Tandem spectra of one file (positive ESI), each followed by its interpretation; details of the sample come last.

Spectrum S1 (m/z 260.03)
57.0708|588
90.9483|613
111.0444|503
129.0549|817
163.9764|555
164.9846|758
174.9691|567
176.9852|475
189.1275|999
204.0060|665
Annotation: Low-mass fragments fit 57.0708 C4H9+. Retention 3.0 min.

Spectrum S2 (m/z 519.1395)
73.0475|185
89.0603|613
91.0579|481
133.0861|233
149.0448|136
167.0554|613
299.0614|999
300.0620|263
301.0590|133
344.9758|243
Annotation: Reads as siloxane background ion. Estimated probability 0.95. Retention 3.0 min.

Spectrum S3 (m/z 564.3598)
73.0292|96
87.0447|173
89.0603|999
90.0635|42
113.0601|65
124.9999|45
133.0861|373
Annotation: Low-mass fragments fit 113.0601 C6H9O2+, 89.0603 C4H9O2+, 87.0447 C4H7O2+, 73.0292 C3H5O2+. Possible markers: 89.0603 (polyethylene glycol unit). Retention 3.1 min.

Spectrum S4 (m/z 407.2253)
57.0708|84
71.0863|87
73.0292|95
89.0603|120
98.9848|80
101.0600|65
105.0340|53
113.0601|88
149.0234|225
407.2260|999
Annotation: Low-mass fragments fit 113.0601 C6H9O2+, 101.0600 C5H9O2+, 89.0603 C4H9O2+, 73.0292 C3H5O2+, 71.0863 C5H11+, 57.0708 C4H9+. Possible markers: 89.0603 (polyethylene glycol unit). Retention 3.1 min.

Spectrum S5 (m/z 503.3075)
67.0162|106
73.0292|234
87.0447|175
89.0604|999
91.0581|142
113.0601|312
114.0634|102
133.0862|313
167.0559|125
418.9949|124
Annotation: Low-mass fragments fit 113.0601 C6H9O2+, 89.0604 C4H9O2+, 87.0447 C4H7O2+, 73.0292 C3H5O2+. Possible markers: 89.0604 (polyethylene glycol unit). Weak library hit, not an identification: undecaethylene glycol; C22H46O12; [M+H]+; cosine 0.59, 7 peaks. Retention 3.1 min.

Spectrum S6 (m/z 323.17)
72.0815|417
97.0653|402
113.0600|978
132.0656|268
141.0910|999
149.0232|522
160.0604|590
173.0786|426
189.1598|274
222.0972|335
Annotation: Low-mass fragments fit 132.0656 C5H10NO3+, 113.0600 C6H9O2+, 97.0653 C6H9O+, 72.0815 C4H10N+. Retention 3.1 min.

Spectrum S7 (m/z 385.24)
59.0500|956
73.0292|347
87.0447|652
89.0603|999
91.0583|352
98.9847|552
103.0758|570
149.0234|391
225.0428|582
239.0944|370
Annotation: Low-mass fragments fit 103.0758 C5H11O2+, 89.0603 C4H9O2+, 87.0447 C4H7O2+, 73.0292 C3H5O2+, 59.0500 C3H7O+. Possible markers: 89.0603 (polyethylene glycol unit). Retention 3.1 min.

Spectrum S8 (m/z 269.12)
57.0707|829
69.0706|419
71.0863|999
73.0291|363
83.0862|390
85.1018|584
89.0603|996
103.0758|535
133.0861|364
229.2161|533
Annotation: Low-mass fragments fit 103.0758 C5H11O2+, 89.0603 C4H9O2+, 85.1018 C6H13+, 83.0862 C6H11+, 73.0291 C3H5O2+, 71.0863 C5H11+, 69.0706 C5H9+, 57.0707 C4H9+. Possible markers: 89.0603 (polyethylene glycol unit). Retention 3.2 min.

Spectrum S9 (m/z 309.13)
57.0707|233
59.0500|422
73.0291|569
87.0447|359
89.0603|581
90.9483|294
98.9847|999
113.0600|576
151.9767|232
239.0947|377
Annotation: Low-mass fragments fit 113.0600 C6H9O2+, 89.0603 C4H9O2+, 87.0447 C4H7O2+, 73.0291 C3H5O2+, 59.0500 C3H7O+, 57.0707 C4H9+. Possible markers: 89.0603 (polyethylene glycol unit). Retention 3.2 min.

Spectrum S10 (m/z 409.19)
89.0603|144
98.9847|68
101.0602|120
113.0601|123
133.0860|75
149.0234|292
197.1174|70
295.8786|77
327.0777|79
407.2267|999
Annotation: Low-mass fragments fit 113.0601 C6H9O2+, 101.0602 C5H9O2+, 89.0603 C4H9O2+. Retention 3.2 min.

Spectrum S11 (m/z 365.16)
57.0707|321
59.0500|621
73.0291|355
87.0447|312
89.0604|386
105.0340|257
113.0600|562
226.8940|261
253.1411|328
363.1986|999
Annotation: Low-mass fragments fit 113.0600 C6H9O2+, 89.0604 C4H9O2+, 87.0447 C4H7O2+, 73.0291 C3H5O2+, 59.0500 C3H7O+, 57.0707 C4H9+. Possible markers: 89.0604 (polyethylene glycol unit). Retention 3.2 min.

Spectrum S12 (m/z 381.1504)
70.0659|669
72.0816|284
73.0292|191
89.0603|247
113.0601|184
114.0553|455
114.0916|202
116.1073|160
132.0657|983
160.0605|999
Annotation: Low-mass fragments fit 132.0657 C5H10NO3+, 116.1073 C6H14NO+, 114.0916 C6H12NO+, 114.0553 C5H8NO2+, 113.0601 C6H9O2+, 89.0603 C4H9O2+, 73.0292 C3H5O2+, 72.0816 C4H10N+, 70.0659 C4H8N+. Possible markers: 89.0603 (polyethylene glycol unit), 70.0659 (proline immonium). Retention 3.2 min.

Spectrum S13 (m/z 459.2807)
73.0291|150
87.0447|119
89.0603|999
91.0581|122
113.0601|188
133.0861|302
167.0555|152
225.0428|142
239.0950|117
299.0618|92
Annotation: Low-mass fragments fit 113.0601 C6H9O2+, 89.0603 C4H9O2+, 87.0447 C4H7O2+, 73.0291 C3H5O2+. Possible markers: 89.0603 (polyethylene glycol unit). Retention 3.2 min.

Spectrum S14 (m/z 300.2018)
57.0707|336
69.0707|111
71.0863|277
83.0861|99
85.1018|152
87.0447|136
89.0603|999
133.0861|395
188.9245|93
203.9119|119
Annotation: Low-mass fragments fit 89.0603 C4H9O2+, 87.0447 C4H7O2+, 85.1018 C6H13+, 83.0861 C6H11+, 71.0863 C5H11+, 69.0707 C5H9+, 57.0707 C4H9+. Possible markers: 89.0603 (polyethylene glycol unit). Retention 3.3 min.

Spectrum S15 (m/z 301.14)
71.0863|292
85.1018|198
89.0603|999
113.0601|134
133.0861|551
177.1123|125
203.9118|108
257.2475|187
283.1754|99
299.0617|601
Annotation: Low-mass fragments fit 113.0601 C6H9O2+, 89.0603 C4H9O2+, 85.1018 C6H13+, 71.0863 C5H11+. Possible markers: 89.0603 (polyethylene glycol unit). Retention 3.3 min.

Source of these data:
Species: Theonella swinhoei
Acquired on: Q Exactive
Study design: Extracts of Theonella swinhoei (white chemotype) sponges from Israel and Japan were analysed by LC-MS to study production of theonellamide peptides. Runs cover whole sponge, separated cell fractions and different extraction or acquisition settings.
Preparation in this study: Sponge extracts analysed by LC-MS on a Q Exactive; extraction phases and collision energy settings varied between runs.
Dataset: Theonella swinhoei (white chemotype)
Accession: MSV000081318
